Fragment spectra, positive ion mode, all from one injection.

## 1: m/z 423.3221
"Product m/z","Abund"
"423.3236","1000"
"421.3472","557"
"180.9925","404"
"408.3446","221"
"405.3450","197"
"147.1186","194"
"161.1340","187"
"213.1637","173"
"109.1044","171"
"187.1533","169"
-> Ion formula probably C27H44NaO2+. Another ion of the same compound would help confirm this. Eluted at 490 s.

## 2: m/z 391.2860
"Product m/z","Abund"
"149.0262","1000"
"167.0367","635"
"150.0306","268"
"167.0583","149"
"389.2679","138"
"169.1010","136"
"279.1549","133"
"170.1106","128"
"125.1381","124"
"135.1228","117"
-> Ion C24H39O4+, likely [M+H]+ of C24H38O4; structure open. Confidence 0.74. Eluted at 506 s.
Fragment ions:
  m/z 169.1010 C13H13+
  m/z 167.0367 C8H7O4+
  m/z 149.0262 C8H5O3+

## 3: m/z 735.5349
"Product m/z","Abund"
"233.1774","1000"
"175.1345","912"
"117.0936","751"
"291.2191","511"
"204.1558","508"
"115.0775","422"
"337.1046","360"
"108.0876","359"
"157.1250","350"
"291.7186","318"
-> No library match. No confident formula. Small ions: 157.1250 C9H17O2+, 117.0936 C6H13O2+. Eluted at 508 s.

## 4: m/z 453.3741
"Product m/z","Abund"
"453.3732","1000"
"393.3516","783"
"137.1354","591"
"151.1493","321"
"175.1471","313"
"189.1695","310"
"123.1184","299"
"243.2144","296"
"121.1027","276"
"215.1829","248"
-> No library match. Formula candidates: C26H49N2O4+ (73% of fragment height). Mass differences fit C2H4O2 to 393.3516. Small ions: 137.1354 C10H17+, 123.1184 C9H15+, 121.1027 C9H13+. Eluted at 541 s.

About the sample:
Organism or sample type: Homo sapiens
Instrument: maXis
Preparation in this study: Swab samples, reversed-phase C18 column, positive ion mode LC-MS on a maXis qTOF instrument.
Method: C18 column, positive mode, maXis
Material: swab, mouth
Project: Surferbiome Morocco
Repository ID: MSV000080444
